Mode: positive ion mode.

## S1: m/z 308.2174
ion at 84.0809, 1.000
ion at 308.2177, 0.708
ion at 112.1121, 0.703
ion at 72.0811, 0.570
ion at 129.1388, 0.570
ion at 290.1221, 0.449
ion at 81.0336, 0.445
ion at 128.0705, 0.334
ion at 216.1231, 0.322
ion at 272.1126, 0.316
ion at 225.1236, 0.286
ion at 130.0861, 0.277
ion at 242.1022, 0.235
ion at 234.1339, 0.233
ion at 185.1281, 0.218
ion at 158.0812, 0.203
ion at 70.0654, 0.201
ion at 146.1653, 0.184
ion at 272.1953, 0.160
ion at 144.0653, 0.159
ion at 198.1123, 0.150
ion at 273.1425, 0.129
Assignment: Precursor loses C6H10O5 to 146.1653. Low-mass fragments fit 146.1653 C7H20N3+, 144.0653 C6H10NO3+, 130.0861 C6H12NO2+, 129.1388 C7H17N2+, 112.1121 C7H14N+, 84.0809 C5H10N+, 81.0336 C5H5O+, 72.0811 C4H10N+, 70.0654 C4H8N+. Possible markers: 84.0809 (lysine or pipecolate immonium), 70.0654 (proline immonium). Formula: undetermined. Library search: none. Eluted at 19 s.

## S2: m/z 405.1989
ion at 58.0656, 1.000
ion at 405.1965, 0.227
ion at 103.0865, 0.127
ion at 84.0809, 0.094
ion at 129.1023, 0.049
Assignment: Tentative formulas, best first: C22H27F2N2O3+ (92% of fragment height); C19H30N2NaO6+ (88% of fragment height). The first would be C22H26F2N2O3 as [M+H]+. Assuming C22H27F2N2O3+: fragment formulas: 129.1023 C6H13N2O+, 103.0865 C4H11N2O+, 84.0809 C5H10N+, 58.0656 C3H8N+. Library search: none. Eluted at 19 s.

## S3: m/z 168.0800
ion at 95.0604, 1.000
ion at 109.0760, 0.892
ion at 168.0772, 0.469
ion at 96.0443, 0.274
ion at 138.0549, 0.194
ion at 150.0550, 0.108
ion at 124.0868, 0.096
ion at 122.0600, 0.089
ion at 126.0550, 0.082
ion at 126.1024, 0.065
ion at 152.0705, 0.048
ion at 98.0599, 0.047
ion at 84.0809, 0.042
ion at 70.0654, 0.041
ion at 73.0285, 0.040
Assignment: Formula: undetermined. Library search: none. Eluted at 20 s.

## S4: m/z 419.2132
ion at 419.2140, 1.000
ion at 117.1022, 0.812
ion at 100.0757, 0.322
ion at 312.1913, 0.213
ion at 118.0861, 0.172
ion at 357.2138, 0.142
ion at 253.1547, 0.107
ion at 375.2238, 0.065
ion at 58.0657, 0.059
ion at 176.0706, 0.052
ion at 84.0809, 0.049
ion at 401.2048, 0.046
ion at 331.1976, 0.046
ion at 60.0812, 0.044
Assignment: Best ion formula, uncertain: C17H31N4O8+. Eluted at 20 s.
Assigned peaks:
- m/z 419.2140 precursor
- m/z 401.2048 C17H29N4O7+ loss of H2O
- m/z 375.2238 C16H31N4O6+ loss of CO2
- m/z 357.2138 C16H29N4O5+ loss of CH2O3
- m/z 331.1976 C14H27N4O5+ loss of C3H4O3
- m/z 312.1913 C15H26N3O4+
- m/z 253.1547 C13H21N2O3+
- m/z 176.0706 C10H10NO2+
- m/z 118.0861 C5H12NO2+
- m/z 117.1022 C5H13N2O+
- m/z 100.0757 C5H10NO+
- m/z 84.0809 C5H10N+
- m/z 60.0812 C3H10N+
- m/z 58.0657 C3H8N+

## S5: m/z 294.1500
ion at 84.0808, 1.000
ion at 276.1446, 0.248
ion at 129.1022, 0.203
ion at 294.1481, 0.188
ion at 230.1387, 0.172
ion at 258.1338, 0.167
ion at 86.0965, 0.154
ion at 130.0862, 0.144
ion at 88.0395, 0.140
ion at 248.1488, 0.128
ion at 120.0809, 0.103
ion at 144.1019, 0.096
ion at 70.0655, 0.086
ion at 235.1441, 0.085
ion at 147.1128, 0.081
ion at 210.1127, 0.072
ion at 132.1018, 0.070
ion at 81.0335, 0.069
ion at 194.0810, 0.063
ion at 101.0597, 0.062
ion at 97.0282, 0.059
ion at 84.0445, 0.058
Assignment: Low-mass fragments fit 147.1128 C6H15N2O2+, 144.1019 C7H14NO2+, 132.1018 C6H14NO2+, 130.0862 C6H12NO2+, 129.1022 C6H13N2O+, 120.0809 C8H10N+, 101.0597 C5H9O2+, 97.0282 C5H5O2+, 88.0395 C3H6NO2+, 86.0965 C5H12N+, 84.0808 C5H10N+, 84.0445 C4H6NO+, 81.0335 C5H5O+, 70.0655 C4H8N+. Possible markers: 86.0965 (leucine or isoleucine immonium), 84.0808 (lysine or pipecolate immonium). Formula: undetermined. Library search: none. Eluted at 24 s.

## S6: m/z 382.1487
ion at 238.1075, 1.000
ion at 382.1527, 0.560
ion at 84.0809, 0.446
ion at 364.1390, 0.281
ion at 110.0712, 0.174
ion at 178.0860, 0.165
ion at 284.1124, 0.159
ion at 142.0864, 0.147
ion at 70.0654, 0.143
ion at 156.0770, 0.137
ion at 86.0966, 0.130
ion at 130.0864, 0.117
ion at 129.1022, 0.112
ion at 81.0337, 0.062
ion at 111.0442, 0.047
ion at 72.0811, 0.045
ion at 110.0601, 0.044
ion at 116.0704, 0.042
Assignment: Precursor loses H2O to 364.1390. Low-mass fragments fit 156.0770 C6H10N3O2+, 142.0864 C7H12NO2+, 130.0864 C6H12NO2+, 129.1022 C6H13N2O+, 110.0712 C5H8N3+, 86.0966 C5H12N+, 84.0809 C5H10N+, 81.0337 C5H5O+, 70.0654 C4H8N+. Possible markers: 110.0712 (histidine immonium), 84.0809 (lysine or pipecolate immonium). Tentative formulas, best first: C13H25ClN5O6+ (97% of fragment height). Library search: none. Eluted at 27 s.

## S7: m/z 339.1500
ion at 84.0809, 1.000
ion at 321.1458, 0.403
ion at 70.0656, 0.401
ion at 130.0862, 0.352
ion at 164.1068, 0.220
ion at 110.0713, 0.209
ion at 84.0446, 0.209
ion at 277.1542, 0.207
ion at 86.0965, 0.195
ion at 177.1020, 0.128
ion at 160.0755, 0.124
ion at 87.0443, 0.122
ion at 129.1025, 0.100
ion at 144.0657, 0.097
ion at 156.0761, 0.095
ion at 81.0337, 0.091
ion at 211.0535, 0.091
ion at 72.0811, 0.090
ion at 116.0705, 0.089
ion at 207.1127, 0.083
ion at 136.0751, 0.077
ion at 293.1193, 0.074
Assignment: Low-mass fragments fit 156.0761 C6H10N3O2+, 144.0657 C6H10NO3+, 130.0862 C6H12NO2+, 129.1025 C6H13N2O+, 116.0705 C5H10NO2+, 110.0713 C5H8N3+, 87.0443 C4H7O2+, 86.0965 C5H12N+, 84.0809 C5H10N+, 84.0446 C4H6NO+, 81.0337 C5H5O+, 72.0811 C4H10N+, 70.0656 C4H8N+. Possible markers: 110.0713 (histidine immonium), 86.0965 (leucine or isoleucine immonium), 84.0809 (lysine or pipecolate immonium). Formula: undetermined. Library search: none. Eluted at 27 s.

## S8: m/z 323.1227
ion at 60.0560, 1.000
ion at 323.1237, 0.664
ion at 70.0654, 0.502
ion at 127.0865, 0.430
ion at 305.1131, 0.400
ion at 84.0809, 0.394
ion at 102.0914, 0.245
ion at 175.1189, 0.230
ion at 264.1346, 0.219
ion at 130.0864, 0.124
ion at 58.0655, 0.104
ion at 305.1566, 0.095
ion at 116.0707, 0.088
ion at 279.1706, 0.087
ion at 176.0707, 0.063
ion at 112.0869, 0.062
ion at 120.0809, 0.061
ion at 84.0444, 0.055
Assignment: Precursor loses H2O to 305.1131. Low-mass fragments fit 130.0864 C6H12NO2+, 127.0865 C6H11N2O+, 120.0809 C8H10N+, 116.0707 C5H10NO2+, 112.0869 C5H10N3+, 102.0914 C5H12NO+, 84.0809 C5H10N+, 84.0444 C4H6NO+, 70.0654 C4H8N+, 58.0655 C3H8N+. Possible markers: 84.0809 (lysine or pipecolate immonium), 70.0654 (proline immonium). Formula: undetermined. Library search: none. Eluted at 28 s.

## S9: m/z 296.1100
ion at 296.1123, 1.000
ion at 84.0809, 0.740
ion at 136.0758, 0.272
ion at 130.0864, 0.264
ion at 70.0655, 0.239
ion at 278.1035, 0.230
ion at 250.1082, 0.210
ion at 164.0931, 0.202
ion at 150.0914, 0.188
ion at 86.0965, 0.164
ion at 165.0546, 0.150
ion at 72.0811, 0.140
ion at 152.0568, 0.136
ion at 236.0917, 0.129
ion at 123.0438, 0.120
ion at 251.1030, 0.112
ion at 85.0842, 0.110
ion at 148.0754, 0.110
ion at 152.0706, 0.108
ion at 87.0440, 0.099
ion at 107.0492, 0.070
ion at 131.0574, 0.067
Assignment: Low-mass fragments fit 164.0931 C7H10N5+, 152.0706 C8H10NO2+, 150.0914 C9H12NO+, 136.0758 C8H10NO+, 130.0864 C6H12NO2+, 123.0438 C7H7O2+, 107.0492 C7H7O+, 87.0440 C4H7O2+, 86.0965 C5H12N+, 84.0809 C5H10N+, 72.0811 C4H10N+, 70.0655 C4H8N+. Possible markers: 136.0758 (tyrosine immonium), 86.0965 (leucine or isoleucine immonium), 84.0809 (lysine or pipecolate immonium). Formula: undetermined. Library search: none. Eluted at 29 s.

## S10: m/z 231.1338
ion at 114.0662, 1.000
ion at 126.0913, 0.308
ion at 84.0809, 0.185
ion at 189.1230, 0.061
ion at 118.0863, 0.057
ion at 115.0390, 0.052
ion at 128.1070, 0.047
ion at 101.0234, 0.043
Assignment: The ion is C10H19N2O4+. Eluted at 30 s.

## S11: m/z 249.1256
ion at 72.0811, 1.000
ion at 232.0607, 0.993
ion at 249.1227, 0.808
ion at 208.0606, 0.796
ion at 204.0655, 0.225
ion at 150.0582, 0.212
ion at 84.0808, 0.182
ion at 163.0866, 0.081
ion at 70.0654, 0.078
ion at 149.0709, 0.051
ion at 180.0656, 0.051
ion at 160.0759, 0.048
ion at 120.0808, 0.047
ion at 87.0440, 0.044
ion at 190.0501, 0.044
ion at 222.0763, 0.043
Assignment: Low-mass fragments fit 84.0808 C5H10N+, 72.0811 C4H10N+, 70.0654 C4H8N+. Possible markers: 84.0808 (lysine or pipecolate immonium). Formula: undetermined. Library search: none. Eluted at 32 s.

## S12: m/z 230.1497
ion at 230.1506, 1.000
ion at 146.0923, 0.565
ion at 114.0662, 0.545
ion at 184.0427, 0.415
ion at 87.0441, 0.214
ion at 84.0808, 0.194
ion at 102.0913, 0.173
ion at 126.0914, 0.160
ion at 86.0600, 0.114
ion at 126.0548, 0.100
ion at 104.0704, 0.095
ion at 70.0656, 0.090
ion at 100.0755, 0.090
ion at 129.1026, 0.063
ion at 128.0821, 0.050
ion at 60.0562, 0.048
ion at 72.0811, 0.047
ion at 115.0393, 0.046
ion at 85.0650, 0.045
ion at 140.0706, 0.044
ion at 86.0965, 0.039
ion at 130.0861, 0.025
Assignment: Best ion formula, uncertain: C10H20N3O3+. Another ion of the same compound would help confirm this. Eluted at 33 s.
Assigned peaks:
- m/z 230.1506 precursor
- m/z 146.0923 C5H12N3O2+ loss of C5H8O
- m/z 140.0706 C7H10NO2+ loss of C3H10N2O
- m/z 130.0861 C6H12NO2+
- m/z 129.1026 C6H13N2O+
- m/z 128.0821 C5H10N3O+
- m/z 126.0914 C7H12NO+
- m/z 126.0548 C6H8NO2+
- m/z 115.0393 C5H7O3+
- m/z 114.0662 C4H8N3O+
- m/z 104.0704 C4H10NO2+
- m/z 102.0913 C5H12NO+
- m/z 100.0755 C5H10NO+
- m/z 87.0441 C4H7O2+
- m/z 86.0965 C5H12N+
- m/z 86.0600 C4H8NO+
- m/z 85.0650 C5H9O+
- m/z 84.0808 C5H10N+
- m/z 72.0811 C4H10N+
- m/z 70.0656 C4H8N+

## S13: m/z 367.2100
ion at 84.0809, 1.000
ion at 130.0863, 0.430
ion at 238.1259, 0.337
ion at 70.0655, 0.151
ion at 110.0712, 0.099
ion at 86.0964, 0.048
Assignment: Low-mass fragments fit 130.0863 C6H12NO2+, 110.0712 C5H8N3+, 84.0809 C5H10N+, 70.0655 C4H8N+. Possible markers: 84.0809 (lysine or pipecolate immonium), 70.0655 (proline immonium). Formula: undetermined. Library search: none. Eluted at 34 s.

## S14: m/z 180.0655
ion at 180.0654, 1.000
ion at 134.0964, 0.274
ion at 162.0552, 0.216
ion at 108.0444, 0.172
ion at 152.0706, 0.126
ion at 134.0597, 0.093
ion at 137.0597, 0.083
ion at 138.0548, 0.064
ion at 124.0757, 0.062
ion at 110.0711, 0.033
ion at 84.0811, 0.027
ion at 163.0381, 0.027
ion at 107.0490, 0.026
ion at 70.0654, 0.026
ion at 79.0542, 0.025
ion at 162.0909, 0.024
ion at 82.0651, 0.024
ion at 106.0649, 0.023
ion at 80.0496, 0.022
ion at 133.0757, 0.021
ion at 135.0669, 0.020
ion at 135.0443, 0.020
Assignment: Likely formula C9H9NO3 ([M+H]+, ion C9H10NO3+). Eluted at 34 s.
Structure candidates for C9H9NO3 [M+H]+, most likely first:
- Adrenochrome, CN1CC(O)C2=CC(=O)C(=O)C=C21 (35%)
- N-(3,4-dihydroxyphenyl)prop-2-enamide, C=CC(=O)Nc1ccc(O)c(O)c1 (15%)
- N-(4-hydroxyphenyl)-2-oxopropanamide, CC(=O)C(=O)Nc1ccc(O)cc1 (9%)
- N-(4-methoxyphenyl)-2-oxoacetamide, COc1ccc(NC(=O)C=O)cc1 (3%)
- not listed (38%)
Assigned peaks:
- m/z 180.0654 precursor
- m/z 163.0381 C9H7O3+ loss of NH3
- m/z 162.0552 C9H8NO2+ loss of H2O
- m/z 152.0706 C8H10NO2+ loss of CO
- m/z 138.0548 C7H8NO2+ loss of C2H2O
- m/z 137.0597 C8H9O2+ loss of HNCO
- m/z 135.0443 C8H7O2+ loss of CH3NO
- m/z 134.0597 C8H8NO+ loss of CH2O2
- m/z 124.0757 C7H10NO+ loss of C2O2
- m/z 108.0444 C6H6NO+ loss of C3H4O2
- m/z 107.0490 C7H7O+ loss of C2H3NO2
- m/z 106.0649 C7H8N+ loss of C2H2O3
- m/z 82.0651 C5H8N+ loss of C4H2O3
- m/z 80.0496 C5H6N+
- m/z 79.0542 C6H7+

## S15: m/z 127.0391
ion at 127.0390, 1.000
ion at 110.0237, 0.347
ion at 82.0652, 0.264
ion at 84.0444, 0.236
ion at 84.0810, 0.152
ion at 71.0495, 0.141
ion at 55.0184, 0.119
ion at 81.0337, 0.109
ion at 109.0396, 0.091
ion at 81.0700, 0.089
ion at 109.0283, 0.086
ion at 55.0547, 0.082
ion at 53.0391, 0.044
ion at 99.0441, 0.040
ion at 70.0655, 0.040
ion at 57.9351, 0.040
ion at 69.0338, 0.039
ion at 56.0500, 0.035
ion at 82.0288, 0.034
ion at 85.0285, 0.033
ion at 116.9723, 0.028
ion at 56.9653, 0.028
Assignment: Precursor loses H2O to 109.0283, CO to 99.0441, CH2O2 to 81.0337, C2H2O3 to 53.0391. Low-mass fragments fit 109.0283 C6H5O2+, 99.0441 C5H7O2+, 85.0285 C4H5O2+, 82.0288 C4H4NO+, 81.0337 C5H5O+, 71.0495 C4H7O+, 69.0338 C4H5O+, 55.0547 C4H7+, 55.0184 C3H3O+, 53.0391 C4H5+. Formula: undetermined. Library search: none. Eluted at 37 s.

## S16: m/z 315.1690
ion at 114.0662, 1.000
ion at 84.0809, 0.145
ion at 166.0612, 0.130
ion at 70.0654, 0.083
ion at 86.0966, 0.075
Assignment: Best ion formula, uncertain: C18H23N2O3+. This spectrum alone may not be enough to confirm it. Eluted at 38 s.

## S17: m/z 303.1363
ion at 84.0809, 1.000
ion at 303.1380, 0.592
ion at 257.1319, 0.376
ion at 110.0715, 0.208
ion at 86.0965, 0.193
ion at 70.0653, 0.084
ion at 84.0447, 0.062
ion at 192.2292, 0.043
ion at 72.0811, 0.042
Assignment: Precursor loses CH2O2 to 257.1319. Tentative formulas, best first: C13H23N2O4S+ (79% of fragment height). The first would be C13H22N2O4S as [M+H]+. Assuming C13H23N2O4S+: main product ions: 257.1319 C12H21N2O2S+, 86.0965 C5H12N+, 84.0809 C5H10N+, 84.0447 C4H6NO+, 72.0811 C4H10N+, 70.0653 C4H8N+. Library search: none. Eluted at 38 s.

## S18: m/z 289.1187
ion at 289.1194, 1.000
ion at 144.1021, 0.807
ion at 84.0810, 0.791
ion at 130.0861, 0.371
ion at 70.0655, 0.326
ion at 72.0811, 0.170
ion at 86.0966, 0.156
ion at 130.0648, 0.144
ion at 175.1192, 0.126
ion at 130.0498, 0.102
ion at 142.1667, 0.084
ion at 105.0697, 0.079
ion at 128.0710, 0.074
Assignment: Low-mass fragments fit 130.0861 C6H12NO2+, 130.0648 C9H8N+, 130.0498 C5H8NO3+, 128.0710 C6H10NO2+, 105.0697 C8H9+, 86.0966 C5H12N+, 84.0810 C5H10N+, 72.0811 C4H10N+, 70.0655 C4H8N+. Possible markers: 130.0648 (indole methylene), 86.0966 (leucine or isoleucine immonium), 84.0810 (lysine or pipecolate immonium). Tentative formulas, best first: C15H17N2O4+ (89% of fragment height). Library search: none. Eluted at 39 s.

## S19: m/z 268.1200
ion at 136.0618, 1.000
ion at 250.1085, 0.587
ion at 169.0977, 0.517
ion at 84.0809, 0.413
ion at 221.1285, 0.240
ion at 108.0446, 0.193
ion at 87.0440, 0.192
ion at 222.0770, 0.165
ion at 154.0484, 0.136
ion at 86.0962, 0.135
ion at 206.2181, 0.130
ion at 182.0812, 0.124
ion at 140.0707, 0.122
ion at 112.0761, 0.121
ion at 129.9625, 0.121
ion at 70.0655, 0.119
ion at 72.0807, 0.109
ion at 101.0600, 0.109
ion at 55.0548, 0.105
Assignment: Low-mass fragments fit 140.0707 C7H10NO2+, 136.0618 C5H6N5+, 112.0761 C6H10NO+, 108.0446 C6H6NO+, 101.0600 C5H9O2+, 87.0440 C4H7O2+, 86.0962 C5H12N+, 84.0809 C5H10N+, 72.0807 C4H10N+, 70.0655 C4H8N+, 55.0548 C4H7+. Possible markers: 136.0618 (protonated adenine), 84.0809 (lysine or pipecolate immonium). Formula: undetermined. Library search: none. Eluted at 41 s.

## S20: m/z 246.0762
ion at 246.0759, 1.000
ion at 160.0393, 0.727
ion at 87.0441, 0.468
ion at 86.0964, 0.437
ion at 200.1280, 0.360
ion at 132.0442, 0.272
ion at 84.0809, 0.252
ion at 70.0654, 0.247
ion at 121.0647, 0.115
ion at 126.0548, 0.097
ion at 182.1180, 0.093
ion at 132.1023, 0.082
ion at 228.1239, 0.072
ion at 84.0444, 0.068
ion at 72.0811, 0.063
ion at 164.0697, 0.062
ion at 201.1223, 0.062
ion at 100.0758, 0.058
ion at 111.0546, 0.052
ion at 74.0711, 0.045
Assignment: Tentative formulas, best first: C13H12NO4+ (68% of fragment height). The first would be C13H11NO4 as [M+H]+. Assuming C13H12NO4+: peaks explained: 164.0697 C9H10NO2+, 160.0393 C9H6NO2+, 132.0442 C8H6NO+, 126.0548 C6H8NO2+, 121.0647 C8H9O+, 87.0441 C4H7O2+, 84.0444 C4H6NO+. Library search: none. Eluted at 41 s.

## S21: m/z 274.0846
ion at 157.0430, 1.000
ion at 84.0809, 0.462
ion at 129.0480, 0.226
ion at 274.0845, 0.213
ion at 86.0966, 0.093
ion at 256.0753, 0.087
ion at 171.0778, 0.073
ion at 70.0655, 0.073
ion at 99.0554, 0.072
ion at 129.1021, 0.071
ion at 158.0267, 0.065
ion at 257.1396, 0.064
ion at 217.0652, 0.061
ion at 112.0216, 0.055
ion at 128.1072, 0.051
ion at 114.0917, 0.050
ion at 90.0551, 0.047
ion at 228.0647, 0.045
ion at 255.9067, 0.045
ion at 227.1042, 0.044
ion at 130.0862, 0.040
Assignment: Tentative formulas, best first: C10H16N3O4S+ (78% of fragment height). The first would be C10H15N3O4S as [M+H]+. Assuming C10H16N3O4S+: assigned ions: 256.0753 C10H14N3O3S+, 217.0652 C8H13N2O3S+, 158.0267 C6H8NO2S+, 157.0430 C6H9N2OS+, 130.0862 C6H12NO2+, 129.1021 C6H13N2O+, 129.0480 C5H9N2S+, 128.1072 C7H14NO+, 114.0917 C6H12NO+, 112.0216 C5H6NS+, 99.0554 C4H7N2O+, 90.0551 C3H8NO2+, 86.0966 C5H12N+, 84.0809 C5H10N+, 70.0655 C4H8N+. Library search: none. Eluted at 42 s.

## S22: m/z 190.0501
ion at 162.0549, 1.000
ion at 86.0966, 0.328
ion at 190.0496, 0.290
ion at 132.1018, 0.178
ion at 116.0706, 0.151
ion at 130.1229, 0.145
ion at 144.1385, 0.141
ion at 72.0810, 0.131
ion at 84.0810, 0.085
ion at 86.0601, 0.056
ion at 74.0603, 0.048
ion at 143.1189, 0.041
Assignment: Likely formula C10H7NO3 ([M+H]+, ion C10H8NO3+). Eluted at 42 s.

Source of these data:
Sample origin: Mus musculus
Instrument: Q Exactive
Treatment: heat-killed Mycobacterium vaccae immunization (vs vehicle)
Setting: normal light:dark cycle
Strain: C57BL/6N
Method: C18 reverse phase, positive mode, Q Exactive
Latitude and longitude as deposited: 40.10 N, 107.25 W
Material: feces
Time: day 62
Social defeat: SD
Title: ONR Primary - Stool
Tags: GNPS, stool, sleep, metabolomics
